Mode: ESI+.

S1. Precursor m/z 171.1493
171.149 92 C9H19N2O+ (precursor)
148.977 11
141.971 2
139.039 3
130.967 3
125.961 3
116.967 3
111.044 6
97.065 3
89.940 3
89.071 100 C3H9N2O+
83.086 28 C6H11+
72.045 87 C3H6NO+
69.071 3
55.055 11 C4H7+
Best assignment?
Likely formula C9H18N2O ([M+H]+, ion C9H19N2O+). Elutes at 26 s.
Ranked candidates for C9H18N2O [M+H]+: 3-Cyclohexyl-1,1-dimethylurea, CN(C)C(=O)NC1CCCCC1, p=14%; other, p=86%

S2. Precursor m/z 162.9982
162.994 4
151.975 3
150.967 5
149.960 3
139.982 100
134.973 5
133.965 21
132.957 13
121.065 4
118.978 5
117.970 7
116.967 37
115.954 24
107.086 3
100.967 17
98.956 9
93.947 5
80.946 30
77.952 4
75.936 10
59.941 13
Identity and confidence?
Reads as inorganic or metal-containing ion. Elutes at 30 s.

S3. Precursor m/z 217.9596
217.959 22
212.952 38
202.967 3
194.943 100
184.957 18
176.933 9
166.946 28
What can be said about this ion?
Reads as inorganic or metal-containing ion. Elutes at 26 s.

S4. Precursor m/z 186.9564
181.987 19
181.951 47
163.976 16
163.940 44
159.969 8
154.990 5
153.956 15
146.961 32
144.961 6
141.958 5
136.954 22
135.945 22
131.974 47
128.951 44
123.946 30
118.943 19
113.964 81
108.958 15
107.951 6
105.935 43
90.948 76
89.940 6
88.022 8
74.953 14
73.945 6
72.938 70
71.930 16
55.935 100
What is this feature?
Reads as inorganic or metal-containing ion. Elutes at 27 s.

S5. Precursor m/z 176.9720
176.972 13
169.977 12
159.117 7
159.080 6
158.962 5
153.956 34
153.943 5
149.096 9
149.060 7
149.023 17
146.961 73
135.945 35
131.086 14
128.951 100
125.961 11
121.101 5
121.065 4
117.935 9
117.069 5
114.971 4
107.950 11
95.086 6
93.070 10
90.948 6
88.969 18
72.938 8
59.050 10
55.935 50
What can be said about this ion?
Reads as inorganic or metal-containing ion. Elutes at 27 s.

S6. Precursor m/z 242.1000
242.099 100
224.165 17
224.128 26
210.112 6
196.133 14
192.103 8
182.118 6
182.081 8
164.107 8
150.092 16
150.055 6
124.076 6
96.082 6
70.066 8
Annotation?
Ion formula C9H17NNaO5+; adduct and structure open. Another ion of the same compound would help confirm this. Elutes at 53 s.

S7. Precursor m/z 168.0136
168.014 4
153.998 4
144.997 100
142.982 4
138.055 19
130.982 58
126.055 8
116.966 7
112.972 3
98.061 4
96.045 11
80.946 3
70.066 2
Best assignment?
Reads as inorganic or metal-containing ion. A better scan would help confirm this. Elutes at 45 s.

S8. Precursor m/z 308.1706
290.114 15
276.144 100 C12H22NO6+
258.134 22 C12H20NO5+
195.064 13
166.072 14 C5H12NO5+
158.082 12 C7H12NO3+
135.044 19 C8H7O2+
130.086 67 C6H12NO2+
128.071 16 C6H10NO2+
111.044 15 C6H7O2+
102.092 14 C5H12NO+
102.055 24 C4H8NO2+
101.060 13 C5H9O2+
100.076 13 C5H10NO+
99.044 15 C5H7O2+
88.076 15 C4H10NO+
87.045 12 C4H7O2+
85.029 21 C4H5O2+
84.081 33 C5H10N+
84.045 16 C4H6NO+
83.050 16 C5H7O+
82.066 14 C5H8N+
74.097 39 C4H12N+
72.082 13 C4H10N+
70.066 13
69.034 15 C4H5O+
60.045 15 C2H6NO+
58.066 55 C3H8N+
Which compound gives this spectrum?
Tentative composition C13H26NO7+. Elutes at 55 s.

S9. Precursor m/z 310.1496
284.113 3
278.124 11 C11H20NO7+
260.112 6
218.102 36 C9H16NO5+
184.131 3
158.081 100 C7H12NO3+
148.097 28 C6H14NO3+
144.066 23 C6H10NO3+
130.086 24 C6H12NO2+
116.071 17 C5H10NO2+
103.039 38 C4H7O3+
102.056 5 C4H8NO2+
98.061 11 C5H8NO+
96.045 5 C5H6NO+
87.045 9 C4H7O2+
85.029 3
84.045 3
75.101 6
75.045 4
74.097 17 C4H12N+
74.093 3
74.061 53 C3H8NO+
71.050 4
60.045 4 C2H6NO+
57.071 3
57.034 23 C3H5O+
56.050 14 C3H6N+
Best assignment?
Likely formula C12H23NO8 ([M+H]+, ion C12H24NO8+). Elutes at 48 s.
Ranked candidates for C12H23NO8 [M+H]+: COC1OC(CC2(CO)NCC(O)C2O)C(O)C(O)C1O, p=7%; COC1OC(CN2CC(O)C(O)C2CO)C(O)C(O)C1O, p=5%; other, p=88%

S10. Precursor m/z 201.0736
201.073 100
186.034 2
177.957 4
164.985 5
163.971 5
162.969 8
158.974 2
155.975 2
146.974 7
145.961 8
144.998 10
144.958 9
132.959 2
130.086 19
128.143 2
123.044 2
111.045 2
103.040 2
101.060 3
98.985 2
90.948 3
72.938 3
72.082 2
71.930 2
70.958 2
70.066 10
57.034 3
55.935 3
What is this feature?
Fragments with one fitting formula: 103.040 C4H7O3+, 101.060 C5H9O2+, 70.066 C4H8N+. Commonly read as 70.066 (proline immonium), though other structures fit. No confident formula. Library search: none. Elutes at 50 s.

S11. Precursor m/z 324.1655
292.138 75
274.128 29
219.078 37
210.142 14
134.082 12 C5H12NO3+
116.071 100 C5H10NO2+
98.060 18 C5H8NO+
98.024 22 C4H4NO2+
87.045 11 C4H7O2+
85.029 22 C4H5O2+
84.045 27 C4H6NO+
83.049 14 C5H7O+
79.895 13
74.097 80 C4H12N+
74.061 34 C3H8NO+
71.049 12 C4H7O+
70.065 18 C4H8N+
57.898 12
Best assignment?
Likely formula C13H25NO8 ([M+H]+, ion C13H26NO8+). Elutes at 58 s.

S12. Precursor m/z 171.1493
171.149 88 C9H19N2O+ (precursor)
138.979 4
126.956 3
111.044 7
110.984 3
98.985 9
97.029 4
89.071 100 C3H9N2O+
83.086 24 C6H11+
83.050 4
72.045 85 C3H6NO+
55.055 11 C4H7+
Best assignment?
Likely formula C9H18N2O ([M+H]+, ion C9H19N2O+). Elutes at 47 s.
Ranked candidates for C9H18N2O [M+H]+: 3-Cyclohexyl-1,1-dimethylurea, CN(C)C(=O)NC1CCCCC1, p=14%; other, p=86%

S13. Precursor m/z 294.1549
262.128 82
244.118 74 C11H18NO5+
226.107 40 C11H16NO4+
218.848 78
196.097 34 C10H14NO3+
196.060 33
194.081 33 C10H12NO3+
182.081 27 C9H12NO3+
166.072 36 C5H12NO5+
160.096 36 C7H14NO3+
152.070 33 C8H10NO2+
148.074 28
144.066 100 C6H10NO3+
142.086 33 C7H12NO2+
138.055 45 C7H8NO2+
126.066 33
126.055 92 C6H8NO2+
124.075 29 C7H10NO+
111.044 45 C6H7O2+
98.060 30 C5H8NO+
96.045 35 C5H6NO+
88.076 31 C4H10NO+
88.041 29
86.060 36 C4H8NO+
84.045 45 C4H6NO+
74.097 60 C4H12N+
74.061 42 C3H8NO+
60.045 40 C2H6NO+
Which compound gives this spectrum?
Likely formula C12H23NO7 ([M+H]+, ion C12H24NO7+). Likely class: Organooxygen compounds. Elutes at 57 s.
Ranked candidates for C12H23NO7 [M+H]+: CC(=O)NC1C(OCCCCO)OC(CO)C(O)C1O, p=13%; COC1OC(C)C(NC(=O)C(O)CCO)C(O)C1OC, p=13%; CCOCCOC1OC(CO)C(O)C(O)C1NC(C)=O, p=10%; COCCCOC1OC(CO)C(O)C(O)C1NC(C)=O, p=6%; other, p=58%

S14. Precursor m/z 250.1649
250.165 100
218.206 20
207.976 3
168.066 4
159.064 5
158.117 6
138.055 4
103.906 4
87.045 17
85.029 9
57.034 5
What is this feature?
Ion formula C11H24NO5+; adduct and structure open. A better scan would help confirm this. Elutes at 45 s.

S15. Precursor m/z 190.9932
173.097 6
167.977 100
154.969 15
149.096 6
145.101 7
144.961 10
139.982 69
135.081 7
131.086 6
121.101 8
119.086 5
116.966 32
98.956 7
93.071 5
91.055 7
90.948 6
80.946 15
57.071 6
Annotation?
Reads as inorganic or metal-containing ion. Elutes at 27 s.

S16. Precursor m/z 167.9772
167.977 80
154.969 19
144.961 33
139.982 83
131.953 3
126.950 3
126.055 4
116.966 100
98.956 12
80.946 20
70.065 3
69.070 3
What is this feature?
Reads as inorganic or metal-containing ion. Elutes at 28 s.

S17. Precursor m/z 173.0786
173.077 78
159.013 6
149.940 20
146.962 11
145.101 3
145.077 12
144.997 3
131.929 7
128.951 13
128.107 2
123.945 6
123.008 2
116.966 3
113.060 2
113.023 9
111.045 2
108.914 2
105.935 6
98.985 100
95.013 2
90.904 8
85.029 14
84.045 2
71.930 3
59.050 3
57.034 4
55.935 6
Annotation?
Fragments with one fitting formula: 113.023 C5H5O3+. No confident formula. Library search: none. Elutes at 40 s.

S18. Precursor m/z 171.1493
171.149 92 C9H19N2O+ (precursor)
111.044 7
97.065 3
97.029 3
89.071 100 C3H9N2O+
84.045 2
83.086 24 C6H11+
83.049 4
72.045 87 C3H6NO+
55.055 10 C4H7+
Annotation?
Likely formula C9H18N2O ([M+H]+, ion C9H19N2O+). Elutes at 41 s.
Ranked candidates for C9H18N2O [M+H]+: 3-Cyclohexyl-1,1-dimethylurea, CN(C)C(=O)NC1CCCCC1, p=14%; other, p=86%

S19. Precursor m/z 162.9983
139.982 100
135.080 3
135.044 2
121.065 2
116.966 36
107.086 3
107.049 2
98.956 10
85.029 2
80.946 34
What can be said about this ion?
Reads as inorganic or metal-containing ion. Elutes at 59 s.

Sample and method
Source given for the study: environmental samples
Instrument: Q Exactive HF
Preparation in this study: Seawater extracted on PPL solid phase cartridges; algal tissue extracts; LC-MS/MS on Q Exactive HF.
Material: seawater dissolved organic matter
Water position: Mid_water
Extract: PPL solid phase extraction
Setting: kelp forest site 1
Title: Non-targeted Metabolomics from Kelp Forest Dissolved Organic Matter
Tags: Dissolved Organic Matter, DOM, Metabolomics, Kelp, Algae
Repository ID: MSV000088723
